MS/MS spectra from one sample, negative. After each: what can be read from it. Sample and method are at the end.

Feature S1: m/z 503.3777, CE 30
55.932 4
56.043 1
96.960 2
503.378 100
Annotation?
Best ion formula, uncertain: C31H51O5-. A better scan would help confirm this. It comes off at 6.9 min.

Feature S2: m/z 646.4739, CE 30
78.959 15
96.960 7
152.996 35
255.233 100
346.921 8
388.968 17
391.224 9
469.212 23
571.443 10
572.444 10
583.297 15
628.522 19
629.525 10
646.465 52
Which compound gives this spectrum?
Tentative formulas, best first: C35H70NO5P2- (41% of fragment height). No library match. It comes off at 6.9 min.

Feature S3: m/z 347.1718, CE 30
59.014 100 C2H3O2-
134.034 6
214.914 41
301.166 68 C15H25O6-
319.178 6 C15H27O7-
329.002 32
334.979 9
335.738 6
Which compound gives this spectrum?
Best ion formula, uncertain: C16H27O8-. Estimated probability 0.68. It comes off at 6.9 min.

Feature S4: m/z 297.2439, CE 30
59.014 2 C2H3O2-
253.253 1 C17H33O-
279.234 1 C18H31O2-
297.244 100 C18H33O3- (precursor)
Best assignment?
Ion C18H33O3-, likely [M-H]- of C18H34O3; structure open. Estimated probability 0.88. It comes off at 6.8 min.

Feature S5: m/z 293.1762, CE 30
71.014 7 C3H3O2-
145.106 42
149.061 11 C9H9O2-
220.147 28 C14H20O2-•
221.155 91 C14H21O2-
222.157 4
236.106 100 C13H16O4-•
237.110 4
Identity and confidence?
[M-H]- of C17H26O4; a weak lead is CC(C)(C)C1=CC(O)(CCC(=O)O)C=C(C(C)(C)C)C1=O or something close to it. Estimated probability 0.50. It comes off at 7.0 min.
Chance of each structure for C17H26O4 [M-H]-: 0.39 CC(C)(C)C1=CC(O)(CCC(=O)O)C=C(C(C)(C)C)C1=O | 0.10 2-(3,5-ditert-butyl-4-hydroxyphenoxy)propanoic acid, CC(Oc1cc(C(C)(C)C)c(O)c(C(C)(C)C)c1)C(=O)O | 0.51 other

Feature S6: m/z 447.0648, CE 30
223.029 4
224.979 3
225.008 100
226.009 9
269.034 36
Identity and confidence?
Tentative formulas, best first: C17H20ClN2O8S- (92% of fragment height). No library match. The spectrum may be mixed. It comes off at 7.1 min.

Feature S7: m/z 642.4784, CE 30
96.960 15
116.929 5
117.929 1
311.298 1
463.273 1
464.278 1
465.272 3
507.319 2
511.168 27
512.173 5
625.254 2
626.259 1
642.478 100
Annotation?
Best ion formula, uncertain: C36H68NO6S-. It comes off at 7.0 min.

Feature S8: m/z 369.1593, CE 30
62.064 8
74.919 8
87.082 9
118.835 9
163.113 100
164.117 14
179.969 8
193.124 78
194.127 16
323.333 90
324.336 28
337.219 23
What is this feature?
No formula scored well. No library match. It comes off at 7.1 min.

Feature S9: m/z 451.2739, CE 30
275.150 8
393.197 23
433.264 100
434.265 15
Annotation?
Neutral losses: H2O to 433.264. Tentative formulas, best first: C22H43O7S- (72% of fragment height). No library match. It comes off at 7.0 min.

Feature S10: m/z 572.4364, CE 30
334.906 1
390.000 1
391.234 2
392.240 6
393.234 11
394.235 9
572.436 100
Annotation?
Best ion formula, uncertain: C32H62NO5S-. A better scan would help confirm this. It comes off at 7.0 min.

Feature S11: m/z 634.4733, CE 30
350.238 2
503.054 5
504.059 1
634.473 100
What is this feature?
Best ion formula, uncertain: C34H68NO7S-. This ion alone may not settle the call. It comes off at 7.0 min.

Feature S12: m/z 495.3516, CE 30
55.040 4
96.960 2 HO4S-
255.233 4 C16H31O2-
495.352 100 C29H51O4S- (precursor)
Annotation?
Best ion formula, uncertain: C29H51O4S-. Estimated probability 0.58. It comes off at 6.9 min.
Chance of each structure for C29H52O4S [M-H]-: 0.08 CCC(CCC(C)C1CCC2C3CCC4CC(OS(=O)(=O)O)CCC4(C)C3CCC12C)C(C)C | 0.07 CCC(CCC(C)C1CCC2C3CCC4CCCC(OS(=O)(=O)O)C4(C)C3CCC12C)C(C)C | 0.85 other

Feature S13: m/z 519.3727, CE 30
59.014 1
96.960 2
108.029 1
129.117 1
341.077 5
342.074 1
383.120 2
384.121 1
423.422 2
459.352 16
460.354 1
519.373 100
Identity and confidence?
Neutral losses: C2H4O2 to 459.352. No formula scored well. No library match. It comes off at 7.0 min.

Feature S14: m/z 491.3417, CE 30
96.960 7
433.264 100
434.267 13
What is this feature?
Tentative formulas, best first: C26H51O6S- (65% of fragment height). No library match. The spectrum may be mixed. It comes off at 6.8 min.

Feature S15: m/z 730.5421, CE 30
78.959 13 O3P-
152.996 29 C3H6O5P-
227.202 10 C14H27O2-
255.234 11 C16H31O2-
269.249 19 C17H33O2-
277.217 10 C18H29O2-
279.233 42 C18H31O2-
281.249 100 C18H33O2-
282.253 13
283.264 9 C18H35O2-
295.265 23 C19H35O2-
309.280 7 C20H37O2-
311.296 39 C20H39O2-
312.300 10
Annotation?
Ion C40H77NO8P-, likely [M-H]- of C40H78NO8P; structure open. Estimated probability 0.98. The spectrum may be mixed. It comes off at 6.8 min.

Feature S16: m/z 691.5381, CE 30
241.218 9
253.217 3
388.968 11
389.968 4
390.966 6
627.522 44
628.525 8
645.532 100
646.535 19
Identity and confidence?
Reads as inorganic or metal-containing ion. Estimated probability 0.80. It comes off at 7.1 min.

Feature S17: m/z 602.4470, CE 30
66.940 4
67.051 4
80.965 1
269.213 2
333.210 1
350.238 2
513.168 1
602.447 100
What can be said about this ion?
Best ion formula, uncertain: C33H64NO6S-. It comes off at 7.1 min.

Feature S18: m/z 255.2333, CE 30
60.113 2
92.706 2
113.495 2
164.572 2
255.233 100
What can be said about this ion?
Best ion formula, uncertain: C16H31O2-. A better scan would help confirm this. The spectrum may be mixed. It comes off at 6.9 min.

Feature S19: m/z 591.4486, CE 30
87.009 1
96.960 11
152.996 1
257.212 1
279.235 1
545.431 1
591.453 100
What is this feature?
Best ion formula, uncertain: C32H64NO6S-. What was isolated is the M+1 isotope of that ion. Estimated probability 0.69. It comes off at 6.9 min.

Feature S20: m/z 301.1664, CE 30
217.046 1
217.072 17 C9H13O6-
218.074 1
285.135 10 C14H21O6-
286.137 1
301.167 100 C15H25O6- (precursor)
Annotation?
Best ion formula, uncertain: C15H25O6-. This ion alone may not settle the call. Estimated probability 0.86. It comes off at 6.8 min.

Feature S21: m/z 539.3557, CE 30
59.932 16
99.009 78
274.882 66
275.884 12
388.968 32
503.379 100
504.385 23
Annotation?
Neutral losses: HCl to 503.379. No formula scored well. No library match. It comes off at 7.0 min.

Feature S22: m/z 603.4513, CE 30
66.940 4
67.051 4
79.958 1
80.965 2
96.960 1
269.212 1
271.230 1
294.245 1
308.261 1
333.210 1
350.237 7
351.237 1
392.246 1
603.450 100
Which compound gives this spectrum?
Ion C33H64NO6S-, likely [M-H]- of C33H65NO6S; structure open. What was isolated is the M+1 isotope of that ion. Estimated probability 0.85. It comes off at 7.0 min.

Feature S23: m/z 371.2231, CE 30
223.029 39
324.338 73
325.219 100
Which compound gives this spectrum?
Best ion formula, uncertain: C23H31O4-. It comes off at 6.8 min.

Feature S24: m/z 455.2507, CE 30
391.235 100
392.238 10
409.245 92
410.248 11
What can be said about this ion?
Neutral losses: CH2O2 to 409.245, CH2O2 + H2O to 391.235. No formula scored well. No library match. It comes off at 6.8 min.

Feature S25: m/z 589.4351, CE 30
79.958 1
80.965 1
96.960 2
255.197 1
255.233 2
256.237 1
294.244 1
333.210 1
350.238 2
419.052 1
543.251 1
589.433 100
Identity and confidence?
Ion C32H62NO6S-, likely [M-H]- of C32H63NO6S; structure open. Likely class: Fatty Acyls. What was isolated is the M+1 isotope of that ion. Estimated probability 0.86. It comes off at 6.9 min.

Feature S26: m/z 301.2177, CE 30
59.014 42 C2H3O2-
89.909 7
105.931 7
177.094 9
203.181 11 C15H23-
223.171 7 C14H23O2-
257.229 36 C19H29-
301.218 100 C20H29O2- (precursor)
Identity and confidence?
Probably FA 20:5, C20H30O2, as [M-H]-. Estimated probability 0.89. It comes off at 7.1 min.

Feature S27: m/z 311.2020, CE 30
89.933 1
140.934 1
149.098 36 C10H13O-
150.101 1
311.203 100 C21H27O2- (precursor)
Best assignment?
Ion C21H27O2-, likely [M-H]- of C21H28O2; structure open. Estimated probability 0.83. It comes off at 6.8 min.
Chance of each structure for C21H28O2 [M-H]-: 0.14 dydrogesterone, CC(=O)C1CCC2C3C=CC4=CC(=O)CCC4(C)C3CCC12C | 0.86 other

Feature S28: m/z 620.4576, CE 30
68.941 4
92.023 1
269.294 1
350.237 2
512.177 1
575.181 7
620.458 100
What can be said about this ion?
Best ion formula, uncertain: C33H66NO7S-. This ion alone may not settle the call. It comes off at 6.9 min.

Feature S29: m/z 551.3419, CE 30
209.101 19 C12H17OS-
213.097 11
237.096 65 C13H17O2S-
239.112 27 C13H19O2S-
264.083 53 C14H16O3S-•
265.091 30 C14H17O3S-
322.088 26 C16H18O5S-•
337.148 21 C18H25O4S-
365.175 21
377.218 16 C22H33O3S-
394.219 82 C22H34O4S-•
395.226 100 C22H35O4S-
396.231 14
421.206 15 C23H33O5S-
What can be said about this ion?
Ion C31H51O6S-, likely [M-H]- of C31H52O6S; structure open. Estimated probability 0.79. It comes off at 6.8 min.

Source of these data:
MS platform: Thermo Orbitrap Exploris 120
Preparation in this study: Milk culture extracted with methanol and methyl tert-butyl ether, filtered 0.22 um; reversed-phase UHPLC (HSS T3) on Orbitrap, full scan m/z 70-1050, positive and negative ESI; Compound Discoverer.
Strain: isolate D73
Method: negative ion mode
Material: sterilized milk culture
Treatment: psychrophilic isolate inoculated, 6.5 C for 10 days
Group: psychrophile
Study: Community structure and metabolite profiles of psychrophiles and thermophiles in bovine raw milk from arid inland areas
